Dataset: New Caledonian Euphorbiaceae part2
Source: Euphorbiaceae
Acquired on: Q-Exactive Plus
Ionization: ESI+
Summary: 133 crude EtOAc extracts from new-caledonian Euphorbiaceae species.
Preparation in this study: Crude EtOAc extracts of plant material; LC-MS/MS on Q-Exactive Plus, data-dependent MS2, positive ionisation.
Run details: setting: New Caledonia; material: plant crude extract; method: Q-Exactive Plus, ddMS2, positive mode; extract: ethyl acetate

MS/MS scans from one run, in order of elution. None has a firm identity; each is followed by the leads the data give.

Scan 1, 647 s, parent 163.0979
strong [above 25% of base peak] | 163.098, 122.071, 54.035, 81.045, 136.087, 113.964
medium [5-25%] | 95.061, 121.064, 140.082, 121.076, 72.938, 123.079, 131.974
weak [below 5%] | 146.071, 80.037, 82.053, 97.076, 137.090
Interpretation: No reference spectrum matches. No formula scored well. Small ions: 146.071 C8H8N3+, 136.087 C7H10N3+, 122.071 C6H8N3+, 121.076 C7H9N2+, 95.061 C5H7N2+, 81.045 C4H5N2+.

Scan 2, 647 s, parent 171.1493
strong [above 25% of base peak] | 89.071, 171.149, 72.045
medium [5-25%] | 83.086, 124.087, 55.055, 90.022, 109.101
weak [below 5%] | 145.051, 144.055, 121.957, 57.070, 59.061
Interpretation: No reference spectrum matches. No formula scored well. Small ions: 109.101 C8H13+, 89.071 C3H9N2O+, 83.086 C6H11+, 72.045 C3H6NO+, 55.055 C4H7+.

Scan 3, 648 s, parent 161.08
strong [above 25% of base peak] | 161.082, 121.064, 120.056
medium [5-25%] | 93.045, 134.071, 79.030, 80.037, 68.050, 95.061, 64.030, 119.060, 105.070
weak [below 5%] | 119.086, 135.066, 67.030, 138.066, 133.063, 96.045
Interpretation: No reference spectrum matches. No formula scored well. Small ions: 96.045 C5H6NO+, 95.061 C5H7N2+, 93.045 C5H5N2+, 79.030 C4H3N2+, 68.050 C4H6N+, 67.030 C3H3N2+.

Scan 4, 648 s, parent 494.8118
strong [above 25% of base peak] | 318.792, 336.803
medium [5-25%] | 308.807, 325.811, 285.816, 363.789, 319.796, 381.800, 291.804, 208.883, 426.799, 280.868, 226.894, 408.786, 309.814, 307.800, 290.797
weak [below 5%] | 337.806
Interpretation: Reads as inorganic or metal-containing ion.

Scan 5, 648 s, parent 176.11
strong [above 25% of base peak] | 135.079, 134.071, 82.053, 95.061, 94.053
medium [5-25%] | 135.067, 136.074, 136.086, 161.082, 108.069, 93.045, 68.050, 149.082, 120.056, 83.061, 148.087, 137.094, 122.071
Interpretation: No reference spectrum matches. No formula scored well.

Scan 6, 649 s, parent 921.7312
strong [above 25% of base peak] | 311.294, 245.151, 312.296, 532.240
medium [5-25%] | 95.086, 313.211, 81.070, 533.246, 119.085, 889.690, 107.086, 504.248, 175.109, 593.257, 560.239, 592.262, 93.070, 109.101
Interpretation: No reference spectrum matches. No formula scored well. Small ions: 119.085 C9H11+, 109.101 C8H13+, 107.086 C8H11+, 95.086 C7H11+, 93.070 C7H9+, 81.070 C6H9+.

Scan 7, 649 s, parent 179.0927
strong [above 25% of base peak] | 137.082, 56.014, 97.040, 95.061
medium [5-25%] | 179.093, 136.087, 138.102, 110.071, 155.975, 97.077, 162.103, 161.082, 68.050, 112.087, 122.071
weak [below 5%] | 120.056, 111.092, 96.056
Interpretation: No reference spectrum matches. No formula scored well. Small ions: 161.082 C8H9N4+, 137.082 C6H9N4+, 136.087 C7H10N3+, 122.071 C6H8N3+, 112.087 C5H10N3+, 110.071 C5H8N3+, 97.077 C5H9N2+, 97.040 C4H5N2O+, 95.061 C5H7N2+, 68.050 C4H6N+.

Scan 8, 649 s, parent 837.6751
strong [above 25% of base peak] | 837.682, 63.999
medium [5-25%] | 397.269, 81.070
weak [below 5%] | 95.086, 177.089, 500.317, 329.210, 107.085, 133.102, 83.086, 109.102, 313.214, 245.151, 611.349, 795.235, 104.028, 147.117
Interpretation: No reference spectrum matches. No formula scored well. Small ions: 147.117 C11H15+, 133.102 C10H13+, 109.102 C8H13+, 107.085 C8H11+, 95.086 C7H11+, 83.086 C6H11+, 81.070 C6H9+.
